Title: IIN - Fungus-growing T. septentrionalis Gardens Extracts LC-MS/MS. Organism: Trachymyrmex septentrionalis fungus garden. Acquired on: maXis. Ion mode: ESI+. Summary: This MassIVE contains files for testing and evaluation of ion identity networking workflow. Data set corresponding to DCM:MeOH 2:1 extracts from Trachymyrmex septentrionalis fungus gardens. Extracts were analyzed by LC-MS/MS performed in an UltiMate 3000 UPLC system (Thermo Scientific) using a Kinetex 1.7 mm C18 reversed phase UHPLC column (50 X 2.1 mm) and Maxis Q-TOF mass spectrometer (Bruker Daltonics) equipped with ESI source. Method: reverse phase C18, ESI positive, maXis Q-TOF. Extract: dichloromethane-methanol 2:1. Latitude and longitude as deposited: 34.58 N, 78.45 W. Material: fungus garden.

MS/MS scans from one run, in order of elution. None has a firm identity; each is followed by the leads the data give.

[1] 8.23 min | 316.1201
260.056 (100, C13H11ClN3O+ (loss of C4H8)), 316.122 (82, C17H19ClN3O+ (precursor)), 262.053 (25), 261.062 (22), 107.049 (19, C7H7O+), 123.079 (17), 154.018 (17), 300.085 (15), 197.084 (13, C10H14ClN2+), 126.010 (11, C6H5ClN+), 135.078 (10), 260.156 (9), 155.019 (7), 105.068 (7), 196.082 (6), 163.109 (6), 119.084 (6), 154.071 (5), 286.067 (5), 161.082 (5), 169.047 (5), 245.093 (4)
Assignment: [M+H]+ of C17H18ClN3O; best candidate, uncertain: Bumetrizole, Cc1cc(-n2nc3ccc(Cl)cc3n2)c(O)c(C(C)(C)C)c1. A better scan would help confirm this. Confidence 0.54.
Ranked candidates for C17H18ClN3O [M+H]+: Bumetrizole, Cc1cc(-n2nc3ccc(Cl)cc3n2)c(O)c(C(C)(C)C)c1 (0.54); none of these (0.46)

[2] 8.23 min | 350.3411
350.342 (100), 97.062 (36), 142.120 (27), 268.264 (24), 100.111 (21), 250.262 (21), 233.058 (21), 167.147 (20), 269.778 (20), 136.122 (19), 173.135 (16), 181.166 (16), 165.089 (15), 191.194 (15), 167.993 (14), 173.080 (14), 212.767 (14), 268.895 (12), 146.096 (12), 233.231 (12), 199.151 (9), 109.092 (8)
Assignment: Ion formula probably C23H44NO+. A better scan would help confirm this. Much of the strong signal is not assigned to this ion.

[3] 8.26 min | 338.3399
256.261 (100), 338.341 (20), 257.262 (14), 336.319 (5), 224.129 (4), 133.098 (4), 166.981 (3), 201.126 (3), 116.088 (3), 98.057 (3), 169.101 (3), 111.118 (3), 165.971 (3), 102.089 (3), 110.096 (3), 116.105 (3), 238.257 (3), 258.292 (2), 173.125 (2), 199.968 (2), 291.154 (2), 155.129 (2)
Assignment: Composition C22H44NO+; not identified further. A better scan would help confirm this. Much of the strong signal is not assigned to this ion.

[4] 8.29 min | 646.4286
646.428 (100, C35H61NNaO8+ (precursor)), 586.405 (38, C33H57NNaO6+ (loss of C2H4O2)), 234.147 (32), 534.300 (24, C27H45NNaO8+), 474.275 (15), 338.337 (15), 310.306 (14), 280.157 (13), 302.137 (12), 362.157 (9, C17H25NNaO6+), 262.139 (9, C13H21NNaO3+), 316.223 (7, C18H31NNaO2+), 281.134 (6), 256.258 (5), 219.130 (5), 109.102 (5, C8H13+), 311.322 (5), 422.178 (5, C19H29NNaO8+), 534.372 (4, C29H53NNaO6+), 115.107 (4), 312.324 (4, C20H42NO+), 253.041 (4)
Assignment: Ion formula probably C35H61NNaO8+. A better scan would help confirm this. Confidence 0.73.

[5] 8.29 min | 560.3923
560.391 (100), 177.084 (29), 236.126 (17), 448.263 (14, C23H39NNaO6+), 181.124 (13), 193.120 (8, C10H18NaO2+), 178.083 (8, C8H13NNaO2+), 388.247 (7, C21H35NNaO4+), 237.131 (5), 336.136 (5), 309.201 (5), 558.388 (5), 191.103 (5, C10H16NaO2+), 208.133 (5, C12H18NO2+), 389.254 (4), 501.361 (4, C31H49O5+ (loss of H6NNaO)), 121.028 (4, C7H5O2+), 249.160 (4), 515.355 (3), 449.256 (3), 228.099 (3, C12H15NNaO2+), 194.123 (3)
Assignment: C31H55NNaO6+; most likely C31H55NO6 as [M+Na]+. No structure assigned. A better scan would help confirm this. Confidence 0.77.

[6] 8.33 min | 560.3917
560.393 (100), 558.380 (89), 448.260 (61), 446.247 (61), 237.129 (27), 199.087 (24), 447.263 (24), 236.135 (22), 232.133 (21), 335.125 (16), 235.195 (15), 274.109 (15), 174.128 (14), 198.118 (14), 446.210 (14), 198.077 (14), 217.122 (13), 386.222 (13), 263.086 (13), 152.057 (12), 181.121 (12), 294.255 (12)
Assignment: Ion formula probably C31H55NNaO6+. A better scan would help confirm this.

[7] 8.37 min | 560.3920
560.390 (100, C31H55NNaO6+ (precursor)), 500.373 (33), 388.244 (25, C21H35NNaO4+), 254.134 (19, C11H21NNaO4+), 236.130 (15, C13H18NO3+), 448.261 (15), 386.223 (13), 305.169 (13), 558.372 (12), 501.370 (10), 303.149 (8), 163.110 (7), 190.120 (6, C10H17NNaO+), 208.129 (5, C10H19NNaO2+), 197.074 (5), 191.120 (4), 389.251 (4), 498.348 (4), 234.105 (4), 499.360 (3), 252.127 (3), 218.116 (3)
Assignment: C31H55NNaO6+; most likely C31H55NO6 as [M+Na]+. No structure assigned. Confidence 0.80.

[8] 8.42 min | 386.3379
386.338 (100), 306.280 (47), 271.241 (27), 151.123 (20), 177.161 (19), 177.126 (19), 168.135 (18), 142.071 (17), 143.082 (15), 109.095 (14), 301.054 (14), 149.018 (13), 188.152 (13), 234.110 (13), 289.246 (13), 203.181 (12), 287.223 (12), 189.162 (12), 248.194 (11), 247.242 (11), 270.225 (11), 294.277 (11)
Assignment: Ion formula probably C26H44NO+. A better scan would help confirm this.

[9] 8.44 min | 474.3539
474.357 (100, C27H49NNaO4+ (precursor)), 362.230 (53, C19H33NNaO4+), 250.107 (21), 308.290 (18, C18H39NNaO+), 98.101 (7), 363.237 (6), 208.070 (6), 148.153 (6), 155.068 (6, C6H12NaO3+), 122.116 (5), 173.127 (5), 141.066 (5), 215.067 (5), 256.174 (4), 290.187 (4), 472.339 (4), 309.290 (4), 471.327 (4), 413.254 (4), 167.993 (4), 362.143 (4), 249.952 (4)
Assignment: Ion formula probably C27H49NNaO4+. Another ion of the same compound would help confirm this. Confidence 0.72.

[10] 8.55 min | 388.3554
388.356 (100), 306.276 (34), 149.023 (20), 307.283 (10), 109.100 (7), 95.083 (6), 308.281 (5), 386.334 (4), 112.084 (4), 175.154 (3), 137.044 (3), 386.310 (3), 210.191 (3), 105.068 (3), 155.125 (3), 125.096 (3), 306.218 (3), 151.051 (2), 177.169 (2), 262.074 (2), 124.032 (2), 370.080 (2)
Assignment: Ion formula probably C26H46NO+. A better scan would help confirm this.

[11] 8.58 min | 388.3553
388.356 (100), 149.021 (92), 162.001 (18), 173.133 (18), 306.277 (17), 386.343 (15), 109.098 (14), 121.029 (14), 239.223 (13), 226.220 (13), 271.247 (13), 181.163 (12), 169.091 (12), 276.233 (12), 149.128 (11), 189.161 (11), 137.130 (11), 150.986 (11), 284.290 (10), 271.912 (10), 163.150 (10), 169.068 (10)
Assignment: Ion formula probably C26H46NO+. A better scan would help confirm this. Much of the strong signal is not assigned to this ion.

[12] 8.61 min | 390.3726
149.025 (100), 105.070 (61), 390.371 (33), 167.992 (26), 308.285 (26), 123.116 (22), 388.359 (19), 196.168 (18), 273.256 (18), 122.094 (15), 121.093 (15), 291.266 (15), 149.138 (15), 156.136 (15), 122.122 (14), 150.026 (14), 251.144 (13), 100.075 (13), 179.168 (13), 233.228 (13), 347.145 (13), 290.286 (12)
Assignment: Ion formula probably C26H48NO+.

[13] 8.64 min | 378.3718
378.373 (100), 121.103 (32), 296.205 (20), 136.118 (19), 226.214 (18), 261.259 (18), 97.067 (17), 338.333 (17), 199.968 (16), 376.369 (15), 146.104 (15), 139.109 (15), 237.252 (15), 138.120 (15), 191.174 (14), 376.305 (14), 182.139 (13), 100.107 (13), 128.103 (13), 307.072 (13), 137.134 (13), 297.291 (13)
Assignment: Ion formula probably C25H48NO+. A better scan would help confirm this. Much of the strong signal is not assigned to this ion.

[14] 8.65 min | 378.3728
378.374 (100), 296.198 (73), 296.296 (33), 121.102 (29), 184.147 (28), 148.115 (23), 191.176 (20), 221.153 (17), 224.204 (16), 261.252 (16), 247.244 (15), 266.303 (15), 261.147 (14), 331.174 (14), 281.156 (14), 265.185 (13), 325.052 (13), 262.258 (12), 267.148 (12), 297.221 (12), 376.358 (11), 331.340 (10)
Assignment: Ion formula probably C25H48NO+. A better scan would help confirm this.

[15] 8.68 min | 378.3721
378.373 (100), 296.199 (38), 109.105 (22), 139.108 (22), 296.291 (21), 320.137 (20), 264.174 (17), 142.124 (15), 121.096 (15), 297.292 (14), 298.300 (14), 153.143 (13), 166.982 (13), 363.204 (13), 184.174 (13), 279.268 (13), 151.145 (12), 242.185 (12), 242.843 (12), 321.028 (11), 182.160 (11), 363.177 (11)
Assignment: Ion formula probably C25H48NO+. A better scan would help confirm this. Much of the strong signal is not assigned to this ion.

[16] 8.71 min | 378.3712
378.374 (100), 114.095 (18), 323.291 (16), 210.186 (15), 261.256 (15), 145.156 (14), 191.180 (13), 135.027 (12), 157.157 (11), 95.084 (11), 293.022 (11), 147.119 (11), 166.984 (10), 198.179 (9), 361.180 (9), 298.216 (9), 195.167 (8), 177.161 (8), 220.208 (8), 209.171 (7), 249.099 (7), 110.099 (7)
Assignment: Ion formula probably C25H48NO+. A better scan would help confirm this.

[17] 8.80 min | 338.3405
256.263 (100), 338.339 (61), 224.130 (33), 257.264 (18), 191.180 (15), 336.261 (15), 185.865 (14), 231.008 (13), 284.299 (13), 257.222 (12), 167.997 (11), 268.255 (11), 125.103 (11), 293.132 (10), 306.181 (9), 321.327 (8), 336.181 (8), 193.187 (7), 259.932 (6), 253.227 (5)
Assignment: Composition C22H44NO+; not identified further. A better scan would help confirm this.

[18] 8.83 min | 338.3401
256.262 (100, C16H34NO+ (loss of C6H10)), 338.341 (23, C22H44NO+ (precursor)), 257.270 (15), 97.064 (12, C6H9O+), 187.076 (11), 336.251 (10), 159.108 (9), 224.126 (9), 177.158 (7), 139.103 (6), 323.276 (6), 193.115 (5), 309.891 (4), 311.181 (4), 167.999 (3)
Assignment: Tentatively N-cyclohexylhexadecanamide, CCCCCCCCCCCCCCCC(=O)NC1CCCCC1 or a related isomer (C22H43NO, [M+H]+). A better scan would help confirm this. Confidence 0.67.
Ranked candidates for C22H43NO [M+H]+: N-cyclohexylhexadecanamide, CCCCCCCCCCCCCCCC(=O)NC1CCCCC1 (0.67); none of these (0.33)

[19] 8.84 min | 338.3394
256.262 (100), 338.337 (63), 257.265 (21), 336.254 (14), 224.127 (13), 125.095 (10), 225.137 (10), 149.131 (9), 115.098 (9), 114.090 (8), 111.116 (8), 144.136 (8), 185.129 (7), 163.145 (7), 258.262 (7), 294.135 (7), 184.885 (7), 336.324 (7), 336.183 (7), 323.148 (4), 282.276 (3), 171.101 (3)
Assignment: Low-mass fragments fit 111.116 C8H15+. Ranked ion formulas (unconfirmed): C22H44NO+ (29% of fragment height). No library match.

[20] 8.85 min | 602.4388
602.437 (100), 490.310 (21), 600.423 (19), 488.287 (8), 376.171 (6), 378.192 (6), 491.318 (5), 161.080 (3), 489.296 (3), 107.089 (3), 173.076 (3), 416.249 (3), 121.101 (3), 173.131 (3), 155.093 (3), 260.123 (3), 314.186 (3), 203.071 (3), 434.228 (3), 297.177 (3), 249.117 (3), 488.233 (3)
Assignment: Ion formula probably C34H61NNaO6+. A better scan would help confirm this.

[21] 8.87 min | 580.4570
264.122 (100, C14H18NO4+), 190.122 (31, C12H16NO+), 192.137 (27, C12H18NO+), 236.125 (26), 262.107 (24, C14H16NO4+), 265.127 (20), 218.117 (16, C13H16NO2+), 220.094 (14), 282.130 (11), 221.101 (11, C9H17O6+), 191.125 (8), 263.106 (8), 150.092 (8, C9H12NO+), 247.171 (6, C16H23O2+), 237.138 (6), 163.108 (5), 122.104 (5), 193.088 (5), 210.121 (5), 164.112 (5), 167.995 (5), 221.044 (5, C11H9O5+)
Assignment: Ion formula probably C34H62NO6+. Another ion of the same compound would help confirm this. Confidence 0.70.

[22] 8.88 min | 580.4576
264.122 (100, C14H18NO4+), 192.136 (48), 236.129 (33, C13H18NO3+), 163.109 (30), 265.121 (26, C18H17O2+), 190.119 (25), 220.097 (21, C12H14NO3+), 218.116 (20, C13H16NO2+), 165.122 (19), 234.108 (18), 262.105 (12), 254.139 (8, C13H20NO4+), 121.062 (7), 501.148 (6), 191.110 (6), 189.095 (6), 263.110 (6), 460.306 (5), 235.106 (5), 222.120 (5), 267.132 (5), 193.144 (5, C9H21O4+)
Assignment: Ion formula probably C34H62NO6+. Another ion of the same compound would help confirm this. Confidence 0.68.
